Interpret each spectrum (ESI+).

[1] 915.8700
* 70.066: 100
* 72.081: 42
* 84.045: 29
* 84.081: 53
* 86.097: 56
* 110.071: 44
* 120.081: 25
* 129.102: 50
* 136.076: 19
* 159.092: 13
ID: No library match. No confident formula. By mass alone: 159.092 C10H11N2+, 136.076 C8H10NO+, 129.102 C6H13N2O+, 120.081 C8H10N+, 110.071 C5H8N3+, 86.097 C5H12N+, 84.081 C5H10N+, 84.045 C4H6NO+, 72.081 C4H10N+, 70.066 C4H8N+. Observed at 276 s.

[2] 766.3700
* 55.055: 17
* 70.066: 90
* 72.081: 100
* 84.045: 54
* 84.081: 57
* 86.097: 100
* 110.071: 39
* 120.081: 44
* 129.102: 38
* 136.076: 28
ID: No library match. No confident formula. By mass alone: 136.076 C8H10NO+, 129.102 C6H13N2O+, 120.081 C8H10N+, 110.071 C5H8N3+, 86.097 C5H12N+, 84.081 C5H10N+, 84.045 C4H6NO+, 72.081 C4H10N+, 70.066 C4H8N+, 55.055 C4H7+. Observed at 277 s.

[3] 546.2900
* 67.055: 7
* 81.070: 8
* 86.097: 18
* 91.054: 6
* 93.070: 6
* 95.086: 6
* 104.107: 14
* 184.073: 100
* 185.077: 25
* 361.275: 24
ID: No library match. No confident formula. By mass alone: 104.107 C5H14NO+, 95.086 C7H11+, 93.070 C7H9+, 91.054 C7H7+, 86.097 C5H12N+, 81.070 C6H9+, 67.055 C5H7+. Observed at 354 s.

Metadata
Species: Mus musculus
MS platform: Q Exactive
Study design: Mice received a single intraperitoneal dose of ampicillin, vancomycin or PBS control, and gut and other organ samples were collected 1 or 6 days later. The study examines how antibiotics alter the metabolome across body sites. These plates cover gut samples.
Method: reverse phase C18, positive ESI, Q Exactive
Extract: methanol-water (1:1)
Data set: ABX 3D Mouse Plates 1-16
